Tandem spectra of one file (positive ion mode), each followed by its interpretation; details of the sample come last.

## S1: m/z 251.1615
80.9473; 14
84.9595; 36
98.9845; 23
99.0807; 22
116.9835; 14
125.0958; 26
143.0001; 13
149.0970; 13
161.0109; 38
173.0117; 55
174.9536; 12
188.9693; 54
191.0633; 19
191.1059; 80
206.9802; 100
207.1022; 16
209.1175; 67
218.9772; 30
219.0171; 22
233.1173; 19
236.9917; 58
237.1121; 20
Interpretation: Tentative composition C13H24NaO3+. This ion alone may not settle the call. Much of the strong signal is not assigned to this ion. The spectrum may be mixed. Retention time: 700 s. Collision energy 32.

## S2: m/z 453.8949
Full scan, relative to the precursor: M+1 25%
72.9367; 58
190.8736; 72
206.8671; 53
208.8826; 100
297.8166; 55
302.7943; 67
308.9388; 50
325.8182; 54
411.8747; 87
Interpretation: Likely inorganic or metal-containing ion. Confidence 0.80. Retention time: 700 s. Collision energy 32.

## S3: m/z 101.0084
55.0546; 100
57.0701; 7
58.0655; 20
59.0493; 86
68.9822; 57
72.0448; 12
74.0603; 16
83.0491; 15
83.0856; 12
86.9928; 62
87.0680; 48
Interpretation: Precursor loses CH4O to 68.9822. The spectrum may be mixed. Retention time: 701 s. Collision energy 32.

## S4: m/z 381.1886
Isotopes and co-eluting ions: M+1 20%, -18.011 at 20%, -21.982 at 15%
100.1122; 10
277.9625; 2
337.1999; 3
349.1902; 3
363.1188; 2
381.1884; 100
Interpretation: Precursor loses CO2 to 337.1999. Fragments with one fitting formula: 100.1122 C6H14N+. Retention time: 703 s. Collision energy 32.

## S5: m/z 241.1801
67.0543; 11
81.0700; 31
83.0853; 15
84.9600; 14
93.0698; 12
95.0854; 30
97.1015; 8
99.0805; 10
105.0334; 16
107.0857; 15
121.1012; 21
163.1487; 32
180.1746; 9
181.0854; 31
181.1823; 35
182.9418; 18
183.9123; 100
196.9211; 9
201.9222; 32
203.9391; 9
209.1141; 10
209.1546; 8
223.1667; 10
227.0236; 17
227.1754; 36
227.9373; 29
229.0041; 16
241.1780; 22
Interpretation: The ion is C14H25O3+. This ion alone may not settle the call. Much of the strong signal is not assigned to this ion. The spectrum may be mixed. Retention time: 704 s. Collision energy 32.

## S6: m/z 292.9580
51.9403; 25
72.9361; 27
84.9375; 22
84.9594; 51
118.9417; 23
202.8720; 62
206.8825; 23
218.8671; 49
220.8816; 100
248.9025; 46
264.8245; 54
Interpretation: Likely inorganic or metal-containing ion. Confidence 0.65. The spectrum may be mixed. Retention time: 705 s. Collision energy 32.

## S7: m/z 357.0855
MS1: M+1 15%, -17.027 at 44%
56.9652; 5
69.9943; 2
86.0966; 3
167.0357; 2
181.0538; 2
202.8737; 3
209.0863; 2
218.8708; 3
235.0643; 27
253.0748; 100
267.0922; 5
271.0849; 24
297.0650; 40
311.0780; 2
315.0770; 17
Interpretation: Precursor loses C2H4O2 to 297.0650, C3H2O3 to 271.0849. Retention time: 706 s. Collision energy 32.

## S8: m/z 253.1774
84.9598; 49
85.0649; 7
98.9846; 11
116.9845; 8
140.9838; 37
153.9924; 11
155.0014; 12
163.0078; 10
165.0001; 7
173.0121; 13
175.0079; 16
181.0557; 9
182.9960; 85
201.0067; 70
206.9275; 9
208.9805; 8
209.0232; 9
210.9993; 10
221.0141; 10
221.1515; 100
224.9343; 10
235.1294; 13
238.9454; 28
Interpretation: Precursor loses CH4O to 221.1515. Fragments with one fitting formula: 85.0649 C5H9O+. The spectrum may be mixed. Retention time: 707 s. Collision energy 32.

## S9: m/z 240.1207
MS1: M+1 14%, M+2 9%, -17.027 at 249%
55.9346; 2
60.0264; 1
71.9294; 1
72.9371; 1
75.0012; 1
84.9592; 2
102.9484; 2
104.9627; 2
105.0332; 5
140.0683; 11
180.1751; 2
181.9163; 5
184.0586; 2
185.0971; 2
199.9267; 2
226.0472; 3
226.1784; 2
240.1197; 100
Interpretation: Precursor loses C4H8 to 184.0586. Fragments with one fitting formula: 105.0332 C7H5O+. Commonly read as 105.0332 (benzoyl), though other structures fit. Retention time: 708 s. Collision energy 32.

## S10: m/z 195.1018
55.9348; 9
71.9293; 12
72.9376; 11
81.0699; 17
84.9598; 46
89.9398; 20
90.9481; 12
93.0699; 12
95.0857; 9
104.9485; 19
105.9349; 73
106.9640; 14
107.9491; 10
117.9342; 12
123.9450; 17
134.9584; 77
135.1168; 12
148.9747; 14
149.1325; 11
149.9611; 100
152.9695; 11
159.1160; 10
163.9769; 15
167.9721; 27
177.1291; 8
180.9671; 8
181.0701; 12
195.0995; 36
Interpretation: Tentative composition C11H15O3+. This spectrum alone may not be enough to confirm it. Much of the strong signal is not assigned to this ion. The spectrum may be mixed. Retention time: 709 s. Collision energy 32.

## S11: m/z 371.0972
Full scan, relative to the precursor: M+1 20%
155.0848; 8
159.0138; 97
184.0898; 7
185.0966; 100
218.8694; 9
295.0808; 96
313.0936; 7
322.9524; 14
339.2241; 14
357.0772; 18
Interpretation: Ranked ion formulas (unconfirmed): C16H19O10+, score 0.94. Assuming C16H19O10+: fragment formulas: 295.0808 C14H15O7+, 185.0966 C13H13O+, 159.0138 C2H7O8+, 155.0848 C12H11+. Retention time: 710 s. Collision energy 32.

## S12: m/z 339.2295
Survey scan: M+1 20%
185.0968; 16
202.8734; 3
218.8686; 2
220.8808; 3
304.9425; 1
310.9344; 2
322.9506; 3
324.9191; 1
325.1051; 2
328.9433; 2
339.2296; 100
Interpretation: Ranked ion formulas (unconfirmed): C16H36O5P+, score 0.16. Retention time: 711 s. Collision energy 32.

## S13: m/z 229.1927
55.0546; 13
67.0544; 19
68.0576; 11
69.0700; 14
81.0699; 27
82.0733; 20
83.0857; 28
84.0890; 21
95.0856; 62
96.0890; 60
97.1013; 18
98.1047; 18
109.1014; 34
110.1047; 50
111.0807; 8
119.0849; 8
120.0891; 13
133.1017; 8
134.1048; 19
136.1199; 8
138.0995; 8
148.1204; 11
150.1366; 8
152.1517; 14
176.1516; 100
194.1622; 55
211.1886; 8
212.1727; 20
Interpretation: Fragments with one fitting formula: 111.0807 C7H11O+, 109.1014 C8H13+, 97.1013 C7H13+, 95.0856 C7H11+, 83.0857 C6H11+, 81.0699 C6H9+, 69.0700 C5H9+, 67.0544 C5H7+, 55.0546 C4H7+. The spectrum may be mixed. Retention time: 713 s. Collision energy 32.

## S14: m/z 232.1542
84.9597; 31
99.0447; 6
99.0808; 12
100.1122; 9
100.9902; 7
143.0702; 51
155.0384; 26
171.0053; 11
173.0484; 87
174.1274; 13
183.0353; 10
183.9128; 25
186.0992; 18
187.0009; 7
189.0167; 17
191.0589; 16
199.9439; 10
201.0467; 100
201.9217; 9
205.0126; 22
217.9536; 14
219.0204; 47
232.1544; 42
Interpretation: Fragments with one fitting formula: 143.0702 C7H11O3+, 100.1122 C6H14N+, 99.0808 C6H11O+, 99.0447 C5H7O2+. The spectrum may be mixed. Retention time: 714 s. Collision energy 32.

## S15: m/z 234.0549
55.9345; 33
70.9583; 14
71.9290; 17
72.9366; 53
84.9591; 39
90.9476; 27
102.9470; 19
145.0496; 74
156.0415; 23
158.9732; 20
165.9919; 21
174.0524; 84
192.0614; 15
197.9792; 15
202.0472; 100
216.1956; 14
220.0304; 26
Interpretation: Fragments with one fitting formula: 145.0496 C6H9O4+. The spectrum may be mixed. Retention time: 714 s. Collision energy 32.

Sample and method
Species: Homo sapiens
Mass spectrometer: Thermo Q Exactive HF-X Orbitrap
Run type: standard
Material: NIST SRM 1950 blood plasma
This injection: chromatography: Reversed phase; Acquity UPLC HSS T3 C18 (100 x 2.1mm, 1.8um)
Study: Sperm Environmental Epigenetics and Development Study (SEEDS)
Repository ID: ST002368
